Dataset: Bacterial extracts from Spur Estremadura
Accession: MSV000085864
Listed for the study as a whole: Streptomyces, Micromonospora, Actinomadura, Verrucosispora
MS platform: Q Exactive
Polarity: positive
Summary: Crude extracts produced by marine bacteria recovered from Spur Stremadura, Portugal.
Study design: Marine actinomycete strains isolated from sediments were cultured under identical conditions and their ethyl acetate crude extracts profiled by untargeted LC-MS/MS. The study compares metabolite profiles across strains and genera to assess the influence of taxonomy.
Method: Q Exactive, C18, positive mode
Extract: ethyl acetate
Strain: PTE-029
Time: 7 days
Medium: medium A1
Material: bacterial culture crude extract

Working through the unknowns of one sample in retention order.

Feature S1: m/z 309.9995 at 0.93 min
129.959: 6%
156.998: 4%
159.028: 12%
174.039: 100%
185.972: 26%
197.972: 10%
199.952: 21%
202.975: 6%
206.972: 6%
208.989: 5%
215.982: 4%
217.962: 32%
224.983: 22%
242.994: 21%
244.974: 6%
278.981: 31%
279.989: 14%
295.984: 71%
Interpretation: Likely inorganic or metal-containing ion. (p = 0.80)

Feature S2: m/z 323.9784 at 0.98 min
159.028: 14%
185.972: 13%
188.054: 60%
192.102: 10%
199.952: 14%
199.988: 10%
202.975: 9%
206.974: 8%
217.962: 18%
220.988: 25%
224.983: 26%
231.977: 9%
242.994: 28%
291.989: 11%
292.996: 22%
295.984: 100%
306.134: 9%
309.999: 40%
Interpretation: Likely inorganic or metal-containing ion. (p = 0.80)

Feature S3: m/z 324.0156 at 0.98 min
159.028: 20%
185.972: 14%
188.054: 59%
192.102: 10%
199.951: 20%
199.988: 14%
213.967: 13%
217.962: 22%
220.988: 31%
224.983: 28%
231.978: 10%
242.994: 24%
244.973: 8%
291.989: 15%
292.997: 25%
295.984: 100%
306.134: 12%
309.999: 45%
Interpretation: Losses from the precursor: C2H4 to 295.984, CH4O to 291.989.

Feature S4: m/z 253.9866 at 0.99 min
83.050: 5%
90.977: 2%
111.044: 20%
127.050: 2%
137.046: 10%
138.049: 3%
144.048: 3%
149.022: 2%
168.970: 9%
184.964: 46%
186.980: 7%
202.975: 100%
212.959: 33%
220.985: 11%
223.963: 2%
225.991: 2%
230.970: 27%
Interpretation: Likely inorganic or metal-containing ion. (p = 0.80)

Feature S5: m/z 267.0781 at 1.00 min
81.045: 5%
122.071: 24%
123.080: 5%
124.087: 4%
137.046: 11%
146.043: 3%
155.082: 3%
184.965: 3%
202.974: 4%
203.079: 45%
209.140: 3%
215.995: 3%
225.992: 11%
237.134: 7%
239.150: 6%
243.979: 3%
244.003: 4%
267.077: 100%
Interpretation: Best ion formula, uncertain: C10H16N2NaO3S+. This ion alone may not settle the call.

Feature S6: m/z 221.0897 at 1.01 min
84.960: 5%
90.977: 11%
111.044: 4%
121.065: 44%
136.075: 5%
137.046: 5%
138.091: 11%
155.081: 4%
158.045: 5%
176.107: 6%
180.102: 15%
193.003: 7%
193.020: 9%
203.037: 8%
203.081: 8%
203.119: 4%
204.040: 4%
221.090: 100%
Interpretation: By mass alone: 121.065 C8H9O+, 111.044 C6H7O2+.

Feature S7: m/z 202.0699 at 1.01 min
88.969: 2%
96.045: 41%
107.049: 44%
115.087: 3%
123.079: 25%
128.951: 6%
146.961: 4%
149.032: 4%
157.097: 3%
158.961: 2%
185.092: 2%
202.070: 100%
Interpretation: By mass alone: 96.045 C5H6NO+.

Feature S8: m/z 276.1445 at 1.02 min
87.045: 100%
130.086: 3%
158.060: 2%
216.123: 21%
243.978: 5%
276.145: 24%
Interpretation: Likely 2-[bis(2-acetyloxyethyl)amino]ethyl acetate, CC(=O)OCCN(CCOC(C)=O)CCOC(C)=O (C12H21NO6, [M+H]+). Likely class: Carboxylic acids and derivatives. (p = 0.76).
Fragment ions: m/z 276.145 precursor; m/z 216.123 C10H18NO4+ (C2H4O2 lost); m/z 87.045 C4H7O2+
Structure candidates for C12H21NO6 [M+H]+, most likely first: 76% 2-[bis(2-acetyloxyethyl)amino]ethyl acetate, CC(=O)OCCN(CCOC(C)=O)CCOC(C)=O; 24% something else

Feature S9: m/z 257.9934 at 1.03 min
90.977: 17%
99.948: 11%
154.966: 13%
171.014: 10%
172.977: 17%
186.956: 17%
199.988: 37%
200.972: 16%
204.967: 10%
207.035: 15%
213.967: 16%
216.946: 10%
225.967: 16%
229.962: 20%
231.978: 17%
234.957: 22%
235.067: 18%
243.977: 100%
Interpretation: Reads as iron adduct ion (FeC8H9N3O2Na+). (p = 0.89)

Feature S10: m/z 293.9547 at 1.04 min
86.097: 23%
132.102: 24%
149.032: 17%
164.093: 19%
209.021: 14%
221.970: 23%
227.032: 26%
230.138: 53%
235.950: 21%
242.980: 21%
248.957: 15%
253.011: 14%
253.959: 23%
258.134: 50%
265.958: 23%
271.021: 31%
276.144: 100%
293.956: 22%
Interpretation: By mass alone: 86.097 C5H12N+. Often a marker: 86.097 (leucine or isoleucine immonium); isomers are possible.

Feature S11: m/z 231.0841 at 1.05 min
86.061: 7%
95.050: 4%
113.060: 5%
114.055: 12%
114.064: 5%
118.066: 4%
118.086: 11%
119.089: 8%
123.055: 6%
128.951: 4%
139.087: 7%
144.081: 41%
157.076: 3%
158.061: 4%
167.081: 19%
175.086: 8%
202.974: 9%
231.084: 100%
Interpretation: By mass alone: 157.076 C10H9N2+, 139.087 C7H11N2O+, 123.055 C6H7N2O+, 114.055 C5H8NO2+, 95.050 C6H7O+, 86.061 C4H8NO+.

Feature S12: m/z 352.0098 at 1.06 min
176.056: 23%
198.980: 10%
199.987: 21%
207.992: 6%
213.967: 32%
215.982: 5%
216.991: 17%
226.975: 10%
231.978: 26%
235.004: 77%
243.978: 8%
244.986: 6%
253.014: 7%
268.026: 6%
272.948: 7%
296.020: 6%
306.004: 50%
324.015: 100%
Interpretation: Losses from the precursor: CO to 324.015, CH2O2 to 306.004. Formula candidates: C9H12N3O8P2+ 0.77; C11H12Cl2N3O6+ 0.19. The first would be C9H11N3O8P2 as [M+H]+. If C9H12N3O8P2+: main product ions: 324.015 C8H12N3O7P2+, 306.004 C8H10N3O6P2+, 296.020 C7H12N3O6P2+, 268.026 C6H12N3O5P2+, 253.014 C6H11N2O5P2+, 243.978 C4H8NO7P2+, 235.004 C6H9N2O4P2+, 231.978 C3H8NO7P2+, 215.982 C3H8NO6P2+, 213.967 C3H6NO6P2+, 199.987 C3H8NO5P2+, 198.980 C7H4O5P+, 176.056 C6H10NO5+.

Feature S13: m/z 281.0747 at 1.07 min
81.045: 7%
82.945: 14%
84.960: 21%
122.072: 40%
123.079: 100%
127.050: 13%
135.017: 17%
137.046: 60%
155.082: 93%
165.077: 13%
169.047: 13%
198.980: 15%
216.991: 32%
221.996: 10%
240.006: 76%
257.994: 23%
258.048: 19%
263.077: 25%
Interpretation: Losses from the precursor: C6H10O4 to 135.017. By mass alone: 127.050 C5H7N2O2+, 81.045 C4H5N2+.

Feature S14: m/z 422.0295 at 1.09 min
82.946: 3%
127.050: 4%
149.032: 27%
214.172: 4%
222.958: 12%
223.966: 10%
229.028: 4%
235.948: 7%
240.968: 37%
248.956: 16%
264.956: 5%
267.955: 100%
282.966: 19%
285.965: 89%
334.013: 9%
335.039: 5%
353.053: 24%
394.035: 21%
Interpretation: Likely inorganic or metal-containing ion. (p = 0.80)

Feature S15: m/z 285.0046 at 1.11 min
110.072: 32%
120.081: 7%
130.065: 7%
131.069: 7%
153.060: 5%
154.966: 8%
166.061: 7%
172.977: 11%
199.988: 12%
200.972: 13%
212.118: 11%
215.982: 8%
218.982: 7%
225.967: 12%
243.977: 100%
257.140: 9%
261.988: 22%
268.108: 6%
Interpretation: Likely inorganic or metal-containing ion. (p = 0.80)

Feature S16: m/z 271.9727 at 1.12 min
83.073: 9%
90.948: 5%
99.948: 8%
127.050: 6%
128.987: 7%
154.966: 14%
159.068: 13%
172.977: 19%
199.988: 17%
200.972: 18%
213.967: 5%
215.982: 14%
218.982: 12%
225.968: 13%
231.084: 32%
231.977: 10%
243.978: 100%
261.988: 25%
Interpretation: Likely inorganic or metal-containing ion. (p = 0.80)

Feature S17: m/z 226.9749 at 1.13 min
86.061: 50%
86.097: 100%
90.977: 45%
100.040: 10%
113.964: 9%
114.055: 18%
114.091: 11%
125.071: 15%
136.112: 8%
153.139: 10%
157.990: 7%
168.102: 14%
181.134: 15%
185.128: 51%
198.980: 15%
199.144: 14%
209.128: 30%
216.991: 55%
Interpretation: Likely metal adduct ion. (p = 0.68)

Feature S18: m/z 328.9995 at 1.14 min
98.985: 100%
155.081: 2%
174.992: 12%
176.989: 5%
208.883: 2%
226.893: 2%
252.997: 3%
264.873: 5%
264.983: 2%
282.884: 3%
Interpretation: Likely inorganic or metal-containing ion. This scan alone may not settle the call. (p = 0.78)

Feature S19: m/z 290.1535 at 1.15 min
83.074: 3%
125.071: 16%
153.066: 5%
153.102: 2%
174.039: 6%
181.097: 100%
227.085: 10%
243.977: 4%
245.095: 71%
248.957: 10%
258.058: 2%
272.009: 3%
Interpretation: Best ion formula, uncertain: C12H24N3O3S+. (p = 0.62).
Fragment ions: m/z 245.095 C10H17N2O3S+ (C2H7N lost); m/z 227.085 C10H15N2O2S+ (C2H9NO lost); m/z 181.097 C9H13N2O2+; m/z 153.066 C7H9N2O2+; m/z 125.071 C6H9N2O+

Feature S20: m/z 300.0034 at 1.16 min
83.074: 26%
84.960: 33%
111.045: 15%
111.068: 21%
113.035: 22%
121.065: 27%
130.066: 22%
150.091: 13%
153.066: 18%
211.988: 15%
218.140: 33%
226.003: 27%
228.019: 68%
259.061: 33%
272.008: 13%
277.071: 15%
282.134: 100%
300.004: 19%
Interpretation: Reads as iron adduct ion (FeC9H12N2O6+). This scan alone may not settle the call. (p = 0.78)

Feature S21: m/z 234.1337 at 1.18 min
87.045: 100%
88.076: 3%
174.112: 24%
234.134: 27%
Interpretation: [M+H]+ of C10H19NO5; best candidate, uncertain: 2-[2-acetyloxyethyl(2-hydroxyethyl)amino]ethyl acetate, CC(=O)OCCN(CCO)CCOC(C)=O. (p = 0.64).
Fragment ions: m/z 234.134 precursor; m/z 174.112 C8H16NO3+ (C2H4O2 lost); m/z 87.045 C4H7O2+
Structure candidates for C10H19NO5 [M+H]+, most likely first: 64% 2-[2-acetyloxyethyl(2-hydroxyethyl)amino]ethyl acetate, CC(=O)OCCN(CCO)CCOC(C)=O; 36% something else

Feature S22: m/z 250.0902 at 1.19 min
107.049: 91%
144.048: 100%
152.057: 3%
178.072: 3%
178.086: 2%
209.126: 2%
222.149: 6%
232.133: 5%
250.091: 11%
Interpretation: Formula candidates: C13H16NO2S+ 0.72. The first would be C13H15NO2S as [M+H]+. If C13H16NO2S+: fragment formulas: 144.048 C6H10NOS+, 107.049 C7H7O+.

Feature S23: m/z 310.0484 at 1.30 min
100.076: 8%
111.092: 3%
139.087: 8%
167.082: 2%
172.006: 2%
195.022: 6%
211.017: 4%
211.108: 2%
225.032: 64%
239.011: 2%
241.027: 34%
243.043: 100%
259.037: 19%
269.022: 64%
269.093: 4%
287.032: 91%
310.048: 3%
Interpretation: By mass alone: 100.076 C5H10NO+.

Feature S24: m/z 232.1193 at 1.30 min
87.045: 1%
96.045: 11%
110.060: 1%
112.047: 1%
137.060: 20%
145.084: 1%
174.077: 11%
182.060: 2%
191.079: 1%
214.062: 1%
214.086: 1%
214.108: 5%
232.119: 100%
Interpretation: Losses from the precursor: H2O to 214.108. By mass alone: 96.045 C5H6NO+.

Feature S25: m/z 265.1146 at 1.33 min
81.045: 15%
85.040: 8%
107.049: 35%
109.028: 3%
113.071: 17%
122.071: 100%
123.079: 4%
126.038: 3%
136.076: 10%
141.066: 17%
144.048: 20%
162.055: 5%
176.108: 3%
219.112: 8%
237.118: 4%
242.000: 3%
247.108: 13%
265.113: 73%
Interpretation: Best ion formula, uncertain: C12H17N4OS+. (p = 0.74).
Fragment ions: m/z 265.113 precursor; m/z 144.048 C6H10NOS+; m/z 136.076 C8H10NO+; m/z 122.071 C6H8N3+; m/z 113.071 C5H9N2O+; m/z 107.049 C7H7O+; m/z 85.040 C3H5N2O+; m/z 81.045 C4H5N2+
